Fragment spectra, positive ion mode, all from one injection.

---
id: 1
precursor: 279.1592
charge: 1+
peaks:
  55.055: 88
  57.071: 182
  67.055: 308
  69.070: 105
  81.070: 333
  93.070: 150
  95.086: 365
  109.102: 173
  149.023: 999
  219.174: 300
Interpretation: C16H23O4+; most likely C16H22O4 as [M+H]+. No structure assigned. Class: Benzene and substituted derivatives. Estimated probability 0.96. RT = 630 s.
Possible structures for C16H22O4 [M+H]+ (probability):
  Dibutyl phthalate, CCCCOC(=O)c1ccccc1C(=O)OCCCC 30%
  Diisobutyl phthalate, CC(C)COC(=O)c1ccccc1C(=O)OCC(C)C 6%
  none of these 64%
Annotated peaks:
  55.055 = C4H7+
  57.071 = C4H9+
  67.055 = C5H7+
  69.070 = C5H9+
  81.070 = C6H9+
  93.070 = C7H9+
  95.086 = C7H11+
  109.102 = C8H13+
  149.023 = C8H5O3+

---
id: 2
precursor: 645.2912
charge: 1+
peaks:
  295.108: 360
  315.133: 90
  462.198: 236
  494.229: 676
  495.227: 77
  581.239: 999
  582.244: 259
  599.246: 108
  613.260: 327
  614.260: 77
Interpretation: Ion formula probably C35H41N4O8+. Class: Tetrapyrroles and derivatives. Estimated probability 0.62. RT = 631 s.
Annotated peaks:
  295.108 = C17H15N2O3+
  315.133 = C17H19N2O4+
  462.198 = C23H30N2O8+•
  581.239 = C33H33N4O6+
  599.246 = C33H35N4O7+

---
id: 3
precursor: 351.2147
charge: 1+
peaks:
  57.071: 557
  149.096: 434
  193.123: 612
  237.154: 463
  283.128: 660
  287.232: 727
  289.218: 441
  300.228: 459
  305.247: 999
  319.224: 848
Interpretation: Ion formula probably C18H32NaO5+. This spectrum alone may not be enough to confirm it. RT = 634 s

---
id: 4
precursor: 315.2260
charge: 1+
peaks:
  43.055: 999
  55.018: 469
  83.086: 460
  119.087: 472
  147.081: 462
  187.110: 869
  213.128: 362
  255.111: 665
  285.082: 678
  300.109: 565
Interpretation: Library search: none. Formula: undetermined. By mass alone: 83.086 C6H11+, 55.018 C3H3O+, 43.055 C3H7+. RT = 634 s

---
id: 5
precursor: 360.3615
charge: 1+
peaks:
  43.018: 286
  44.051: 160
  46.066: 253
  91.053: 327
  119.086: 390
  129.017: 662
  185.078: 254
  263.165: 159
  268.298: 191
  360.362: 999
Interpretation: Ion formula probably C25H46N+. RT = 636 s

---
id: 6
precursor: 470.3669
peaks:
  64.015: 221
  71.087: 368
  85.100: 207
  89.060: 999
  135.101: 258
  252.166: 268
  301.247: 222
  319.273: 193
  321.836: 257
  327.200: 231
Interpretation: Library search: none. Formula: undetermined. By mass alone: 135.101 C6H15O3+, 89.060 C4H9O2+, 85.100 C6H13+, 71.087 C5H11+. Possible markers: 89.060 (polyethylene glycol unit). RT = 637 s

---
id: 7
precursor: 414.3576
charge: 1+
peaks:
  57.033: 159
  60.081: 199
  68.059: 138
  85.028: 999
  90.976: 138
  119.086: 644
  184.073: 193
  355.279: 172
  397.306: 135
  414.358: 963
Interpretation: Ion formula probably C24H48NO4+. Class: Fatty Acyls. Estimated probability 0.60. RT = 638 s.
Annotated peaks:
  57.033 = C3H5O+
  60.081 = C3H10N+
  85.028 = C4H5O2+
  119.086 = C9H11+
  414.358 = C24H48NO4+ (precursor)

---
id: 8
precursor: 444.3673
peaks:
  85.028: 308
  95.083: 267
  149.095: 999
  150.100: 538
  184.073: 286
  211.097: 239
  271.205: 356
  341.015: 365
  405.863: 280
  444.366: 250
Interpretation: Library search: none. Formula: undetermined. By mass alone: 85.028 C4H5O2+. RT = 638 s

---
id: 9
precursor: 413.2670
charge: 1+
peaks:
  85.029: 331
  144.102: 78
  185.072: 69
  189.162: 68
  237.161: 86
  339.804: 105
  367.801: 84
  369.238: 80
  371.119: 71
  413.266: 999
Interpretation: Ion formula probably C24H38NaO4+. This ion alone may not settle the call. RT = 639 s

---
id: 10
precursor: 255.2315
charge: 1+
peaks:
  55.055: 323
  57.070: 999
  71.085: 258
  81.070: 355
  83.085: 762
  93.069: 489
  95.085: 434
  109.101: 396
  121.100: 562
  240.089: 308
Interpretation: C16H31O2+; most likely C16H30O2 as [M+H]+. No structure assigned. Estimated probability 0.85. RT = 641 s.
Annotated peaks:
  55.055 = C4H7+
  57.070 = C4H9+
  71.085 = C5H11+
  81.070 = C6H9+
  83.085 = C6H11+
  93.069 = C7H9+
  95.085 = C7H11+
  109.101 = C8H13+
  121.100 = C9H13+

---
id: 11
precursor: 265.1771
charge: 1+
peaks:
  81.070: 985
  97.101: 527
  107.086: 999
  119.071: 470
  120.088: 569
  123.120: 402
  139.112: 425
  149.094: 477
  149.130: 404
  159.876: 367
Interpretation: Ion formula probably C11H25N2O5+. This spectrum alone may not be enough to confirm it. RT = 642 s

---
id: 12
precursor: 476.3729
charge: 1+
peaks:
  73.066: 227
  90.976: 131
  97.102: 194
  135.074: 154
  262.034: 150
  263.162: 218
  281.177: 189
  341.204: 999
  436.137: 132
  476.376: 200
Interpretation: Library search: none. Formula: undetermined. By mass alone: 97.102 C7H13+. RT = 642 s

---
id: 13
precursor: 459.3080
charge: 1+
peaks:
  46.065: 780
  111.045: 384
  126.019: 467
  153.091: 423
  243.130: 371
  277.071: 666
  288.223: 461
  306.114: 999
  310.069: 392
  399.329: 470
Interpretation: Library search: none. Formula: undetermined. By mass alone: 126.019 C5H4NO3+, 111.045 C6H7O2+, 46.065 C2H8N+. RT = 645 s

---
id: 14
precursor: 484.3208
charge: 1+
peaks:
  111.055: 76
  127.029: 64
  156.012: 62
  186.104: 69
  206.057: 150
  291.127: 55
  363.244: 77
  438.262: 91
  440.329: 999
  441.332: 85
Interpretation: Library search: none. Formula: undetermined. Losses from the precursor: CO2 to 440.329. By mass alone: 111.055 C5H7N2O+. RT = 647 s

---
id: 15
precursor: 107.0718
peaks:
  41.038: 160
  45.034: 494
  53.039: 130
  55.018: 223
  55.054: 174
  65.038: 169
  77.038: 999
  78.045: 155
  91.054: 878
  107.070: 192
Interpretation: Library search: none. Formula: undetermined. Losses from the precursor: 3 H2O to 53.039. By mass alone: 91.054 C7H7+, 77.038 C6H5+, 65.038 C5H5+, 55.054 C4H7+, 53.039 C4H5+, 45.034 C2H5O+, 41.038 C3H5+. Possible markers: 91.054 (benzyl or tropylium). RT = 648 s

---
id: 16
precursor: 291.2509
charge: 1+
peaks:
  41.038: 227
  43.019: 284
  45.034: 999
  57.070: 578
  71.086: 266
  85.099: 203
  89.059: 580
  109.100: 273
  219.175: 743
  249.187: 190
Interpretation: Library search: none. Formula: undetermined. By mass alone: 89.059 C4H9O2+, 71.086 C5H11+, 57.070 C4H9+, 45.034 C2H5O+, 43.019 C2H3O+, 41.038 C3H5+. Possible markers: 89.059 (polyethylene glycol unit). RT = 649 s

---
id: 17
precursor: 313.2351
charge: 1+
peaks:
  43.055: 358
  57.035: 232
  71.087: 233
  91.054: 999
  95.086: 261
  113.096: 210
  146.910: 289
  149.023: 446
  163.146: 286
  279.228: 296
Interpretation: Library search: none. Formula: undetermined. By mass alone: 95.086 C7H11+, 91.054 C7H7+, 43.055 C3H7+. Possible markers: 91.054 (benzyl or tropylium). RT = 650 s

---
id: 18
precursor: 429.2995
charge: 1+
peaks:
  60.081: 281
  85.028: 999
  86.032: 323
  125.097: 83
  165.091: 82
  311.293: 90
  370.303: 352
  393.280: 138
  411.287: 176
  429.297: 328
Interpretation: Ion formula probably C27H41O4+. Estimated probability 0.84. RT = 651 s.
Annotated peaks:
  85.028 = C4H5O2+
  125.097 = C8H13O+
  165.091 = C10H13O2+
  393.280 = C27H37O2+
  411.287 = C27H39O3+
  429.297 = C27H41O4+ (precursor)

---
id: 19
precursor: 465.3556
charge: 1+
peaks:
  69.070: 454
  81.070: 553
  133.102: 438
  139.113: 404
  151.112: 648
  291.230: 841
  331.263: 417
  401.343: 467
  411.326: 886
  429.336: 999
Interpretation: Ion formula probably C28H49O5+. This spectrum alone may not be enough to confirm it. Estimated probability 0.57. RT = 651 s.
Annotated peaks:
  69.070 = C5H9+
  81.070 = C6H9+
  133.102 = C10H13+
  139.113 = C9H15O+
  151.112 = C10H15O+
  291.230 = C19H31O2+
  331.263 = C22H35O2+
  401.343 = C27H45O2+
  411.326 = C28H43O2+
  429.336 = C28H45O3+

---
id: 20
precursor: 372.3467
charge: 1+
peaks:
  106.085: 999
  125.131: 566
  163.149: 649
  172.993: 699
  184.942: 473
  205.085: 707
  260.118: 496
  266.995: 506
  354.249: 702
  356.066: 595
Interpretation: Ion formula probably C22H46NO3+. Some main peaks are unassigned, so the spectrum may be mixed. RT = 652 s

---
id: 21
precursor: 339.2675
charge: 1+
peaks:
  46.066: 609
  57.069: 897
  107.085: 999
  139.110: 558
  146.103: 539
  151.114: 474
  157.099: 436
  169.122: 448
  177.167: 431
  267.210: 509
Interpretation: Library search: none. Formula: undetermined. By mass alone: 107.085 C8H11+, 57.069 C4H9+, 46.066 C2H8N+. RT = 655 s

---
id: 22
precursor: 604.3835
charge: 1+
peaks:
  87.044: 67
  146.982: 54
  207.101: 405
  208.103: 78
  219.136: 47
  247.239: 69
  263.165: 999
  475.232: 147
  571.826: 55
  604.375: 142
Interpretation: Tentatively Cc1cc(CCC(=O)OCCOCCOCCOC(=O)CCc2cc(C)c(O)c(C(C)(C)C)c2)cc(C(C)(C)C)c1O (C34H50O8, [M+NH4]+). Class: Benzene and substituted derivatives. Estimated probability 0.58. RT = 655 s.
Possible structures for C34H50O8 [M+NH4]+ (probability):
  Cc1cc(CCC(=O)OCCOCCOCCOC(=O)CCc2cc(C)c(O)c(C(C)(C)C)c2)cc(C(C)(C)C)c1O 58%
  Cc1c(CCC(=O)OCCOCCOCCOC(=O)CCc2ccc(O)c(C(C)(C)C)c2C)ccc(O)c1C(C)(C)C 4%
  none of these 38%
Annotated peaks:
  87.044 = C4H7O2+
  207.101 = C12H15O3+
  263.165 = C16H23O3+
  475.232 = C26H35O8+

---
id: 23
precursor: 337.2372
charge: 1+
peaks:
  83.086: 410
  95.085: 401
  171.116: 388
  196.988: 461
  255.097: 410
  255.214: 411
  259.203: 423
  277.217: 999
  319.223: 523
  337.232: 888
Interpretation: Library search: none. Formula: undetermined. By mass alone: 95.085 C7H11+, 83.086 C6H11+. RT = 656 s

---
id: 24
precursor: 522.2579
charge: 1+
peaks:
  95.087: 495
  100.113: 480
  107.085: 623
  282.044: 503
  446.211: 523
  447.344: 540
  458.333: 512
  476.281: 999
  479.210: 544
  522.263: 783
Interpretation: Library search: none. Formula: undetermined. By mass alone: 107.085 C8H11+, 100.113 C6H14N+. RT = 657 s

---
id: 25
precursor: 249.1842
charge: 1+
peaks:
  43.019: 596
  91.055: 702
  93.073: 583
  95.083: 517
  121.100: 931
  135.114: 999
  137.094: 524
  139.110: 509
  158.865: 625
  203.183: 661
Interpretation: Composition C16H25O2+; not identified further. Some main peaks are unassigned, so the spectrum may be mixed. RT = 657 s

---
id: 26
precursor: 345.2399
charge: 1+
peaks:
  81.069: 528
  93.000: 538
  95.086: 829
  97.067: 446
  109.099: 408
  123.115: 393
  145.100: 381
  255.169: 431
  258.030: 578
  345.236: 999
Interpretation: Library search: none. Formula: undetermined. By mass alone: 95.086 C7H11+, 81.069 C6H9+. RT = 658 s

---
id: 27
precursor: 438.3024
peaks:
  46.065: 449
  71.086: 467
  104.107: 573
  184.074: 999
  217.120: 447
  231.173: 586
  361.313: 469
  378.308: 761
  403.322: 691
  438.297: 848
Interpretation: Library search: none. Formula: undetermined. By mass alone: 104.107 C5H14NO+, 71.086 C5H11+, 46.065 C2H8N+. Possible markers: 104.107 (choline). RT = 659 s

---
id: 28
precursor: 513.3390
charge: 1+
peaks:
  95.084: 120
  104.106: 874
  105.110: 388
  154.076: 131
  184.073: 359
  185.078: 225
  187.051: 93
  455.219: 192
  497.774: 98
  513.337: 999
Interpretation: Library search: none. Formula: undetermined. By mass alone: 104.106 C5H14NO+. Possible markers: 104.106 (choline). RT = 661 s

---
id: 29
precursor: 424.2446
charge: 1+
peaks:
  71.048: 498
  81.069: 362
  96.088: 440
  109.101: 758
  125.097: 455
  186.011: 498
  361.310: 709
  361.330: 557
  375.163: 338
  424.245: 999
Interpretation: Ion formula probably C24H35NNaO4+. This ion alone may not settle the call. RT = 661 s

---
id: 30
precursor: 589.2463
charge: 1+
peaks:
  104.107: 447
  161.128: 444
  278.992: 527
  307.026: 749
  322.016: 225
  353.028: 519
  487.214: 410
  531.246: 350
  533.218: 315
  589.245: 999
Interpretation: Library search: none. Formula: undetermined. By mass alone: 104.107 C5H14NO+. Possible markers: 104.107 (choline). RT = 664 s

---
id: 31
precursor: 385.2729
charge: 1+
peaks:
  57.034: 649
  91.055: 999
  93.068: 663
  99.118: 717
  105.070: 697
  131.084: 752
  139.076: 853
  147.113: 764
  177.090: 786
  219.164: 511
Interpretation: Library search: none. Formula: undetermined. By mass alone: 105.070 C8H9+, 91.055 C7H7+, 57.034 C3H5O+. Possible markers: 91.055 (benzyl or tropylium). RT = 665 s

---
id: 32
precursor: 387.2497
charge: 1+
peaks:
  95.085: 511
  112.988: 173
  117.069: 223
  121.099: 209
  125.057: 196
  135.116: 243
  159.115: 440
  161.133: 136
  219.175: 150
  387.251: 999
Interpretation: Ion formula probably C22H36NaO4+. This ion alone may not settle the call. Estimated probability 0.82. RT = 666 s.
Annotated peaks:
  95.085 = C7H11+
  117.069 = C9H9+
  125.057 = C5H10NaO2+
  135.116 = C10H15+
  161.133 = C12H17+
  219.175 = C15H23O+
  387.251 = C22H36NaO4+ (precursor)

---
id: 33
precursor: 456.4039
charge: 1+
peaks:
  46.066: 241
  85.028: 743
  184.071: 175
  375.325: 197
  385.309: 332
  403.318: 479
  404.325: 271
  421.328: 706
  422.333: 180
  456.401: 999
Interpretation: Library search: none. Formula: undetermined. By mass alone: 85.028 C4H5O2+, 46.066 C2H8N+. RT = 667 s

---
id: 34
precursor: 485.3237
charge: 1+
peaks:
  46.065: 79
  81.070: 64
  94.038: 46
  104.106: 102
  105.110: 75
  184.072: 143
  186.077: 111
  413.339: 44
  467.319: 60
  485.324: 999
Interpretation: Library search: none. Formula: undetermined. By mass alone: 104.106 C5H14NO+, 81.070 C6H9+, 46.065 C2H8N+. Possible markers: 104.106 (choline). RT = 667 s

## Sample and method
Source: Homo sapiens
MS platform: 6545 Q-TOF LC/MS
Sample: dose: 5 uL injection; method: reversed-phase LC
Project: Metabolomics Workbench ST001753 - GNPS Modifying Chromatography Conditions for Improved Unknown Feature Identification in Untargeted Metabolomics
Tags: GNPS
